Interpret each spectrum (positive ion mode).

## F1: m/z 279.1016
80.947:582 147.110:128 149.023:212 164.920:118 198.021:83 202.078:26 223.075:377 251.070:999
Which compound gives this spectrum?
Mass differences fit C2H4 to 251.070. Main product ions: 251.070 C16H11O3+, 223.075 C15H11O2+, 149.023 C8H5O3+. Ion formula probably C18H15O3+. It comes off at 521 s.

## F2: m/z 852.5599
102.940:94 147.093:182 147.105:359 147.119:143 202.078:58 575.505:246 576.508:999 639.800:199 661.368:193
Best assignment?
Ion formula probably C43H83NO13P+. It comes off at 523 s.

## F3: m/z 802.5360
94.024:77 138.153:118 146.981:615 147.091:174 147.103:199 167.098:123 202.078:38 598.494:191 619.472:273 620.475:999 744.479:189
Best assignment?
Ion formula C44H78NNaO8P+; adduct and structure open. Likely class: Glycerophospholipids. It comes off at 523 s.

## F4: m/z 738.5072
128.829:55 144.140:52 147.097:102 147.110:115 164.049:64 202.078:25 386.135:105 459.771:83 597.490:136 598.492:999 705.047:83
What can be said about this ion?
Ion formula C41H73NO8P+; adduct and structure open. It comes off at 523 s.

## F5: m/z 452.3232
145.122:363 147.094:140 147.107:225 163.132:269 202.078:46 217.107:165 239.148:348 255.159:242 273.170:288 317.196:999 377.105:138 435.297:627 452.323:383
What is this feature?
Mass differences fit NH3 to 435.297. Ion formula probably C22H46NO8+. It comes off at 525 s.

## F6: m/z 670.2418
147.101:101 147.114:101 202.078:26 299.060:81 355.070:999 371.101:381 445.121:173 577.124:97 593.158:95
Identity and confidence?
Likely siloxane background ion. It comes off at 525 s.

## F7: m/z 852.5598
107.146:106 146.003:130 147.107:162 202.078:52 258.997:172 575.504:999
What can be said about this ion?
Ion formula probably C43H83NO13P+. It comes off at 526 s.

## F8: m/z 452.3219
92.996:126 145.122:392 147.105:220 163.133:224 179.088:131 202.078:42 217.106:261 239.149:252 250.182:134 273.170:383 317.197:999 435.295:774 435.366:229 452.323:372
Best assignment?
Mass differences fit NH3 to 435.295. Ion formula probably C22H46NO8+. It comes off at 528 s.

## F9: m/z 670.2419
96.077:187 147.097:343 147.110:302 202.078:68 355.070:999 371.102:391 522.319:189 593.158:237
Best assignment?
Likely siloxane background ion. It comes off at 528 s.

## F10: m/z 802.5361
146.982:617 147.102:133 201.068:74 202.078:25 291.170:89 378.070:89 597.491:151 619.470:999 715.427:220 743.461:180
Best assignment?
Mass differences fit C3H9N to 743.461. C44H78NNaO8P+; most likely C44H78NO8P as [M+Na]+. No structure assigned. Likely class: Glycerophospholipids. It comes off at 528 s.

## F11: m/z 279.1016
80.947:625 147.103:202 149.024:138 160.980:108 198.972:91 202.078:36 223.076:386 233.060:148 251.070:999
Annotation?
Mass differences fit C2H4 to 251.070, C2H6O to 233.060. Ion formula probably C18H15O3+. It comes off at 529 s.

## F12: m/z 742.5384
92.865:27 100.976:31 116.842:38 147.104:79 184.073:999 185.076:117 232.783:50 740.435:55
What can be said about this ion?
Ion formula probably C41H77NO8P+. Likely class: Glycerophospholipids. It comes off at 529 s.

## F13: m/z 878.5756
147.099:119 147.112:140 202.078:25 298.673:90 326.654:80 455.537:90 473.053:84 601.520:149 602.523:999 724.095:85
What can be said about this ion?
Ion formula probably C45H85NO13P+. A better scan would help confirm this. It comes off at 529 s.

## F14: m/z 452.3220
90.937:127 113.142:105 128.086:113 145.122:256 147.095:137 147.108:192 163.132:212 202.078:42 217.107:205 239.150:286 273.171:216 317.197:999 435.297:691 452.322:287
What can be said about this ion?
Ion formula probably C22H46NO8+. It comes off at 531 s.

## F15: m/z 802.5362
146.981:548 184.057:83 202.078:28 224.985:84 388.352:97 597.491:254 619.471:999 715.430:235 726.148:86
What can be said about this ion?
C44H78NNaO8P+; most likely C44H78NO8P as [M+Na]+. No structure assigned. Likely class: Glycerophospholipids. It comes off at 531 s.

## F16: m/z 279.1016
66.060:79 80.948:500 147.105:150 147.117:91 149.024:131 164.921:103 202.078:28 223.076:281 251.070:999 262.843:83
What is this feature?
Mass differences fit C2H4 to 251.070. Ion formula C18H15O3+; adduct and structure open. A better scan would help confirm this. It comes off at 531 s.
Ranked candidates for C18H14O3 [M+H]+: 2-ethoxy-3-phenylnaphthalene-1,4-dione, CCOC1=C(c2ccccc2)C(=O)c2ccccc2C1=O (22%); none of these (78%)

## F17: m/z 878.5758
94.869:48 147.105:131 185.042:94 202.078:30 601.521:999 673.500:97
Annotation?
Ion formula probably C45H85NO13P+. It comes off at 532 s.

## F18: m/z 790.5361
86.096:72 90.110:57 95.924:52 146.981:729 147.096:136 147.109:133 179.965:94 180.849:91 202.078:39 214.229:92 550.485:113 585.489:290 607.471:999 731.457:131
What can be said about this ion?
C43H78NNaO8P+; most likely C43H78NO8P as [M+Na]+. No structure assigned. Likely class: Glycerophospholipids. It comes off at 532 s.

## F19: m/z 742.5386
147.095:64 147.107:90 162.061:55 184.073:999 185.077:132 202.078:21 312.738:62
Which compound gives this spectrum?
Ion formula probably C41H77NO8P+. Likely class: Glycerophospholipids. It comes off at 532 s.

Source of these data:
MS platform: Orbitrap ID-X
Preparation in this study: Reverse phase Acquity HSS T3 column (2.1x150 mm, 1.8 um), ACN/water and IPA/ACN with ammonium formate and formic acid, 23 min gradient; Orbitrap ID-X, positive mode, MSn with ion trap MS3.
Method: reverse phase, positive mode, MS/MS without DDA, Orbitrap ID-X
Run type: pooled QC
Title: Komagataella phaffii lipids RP IDX
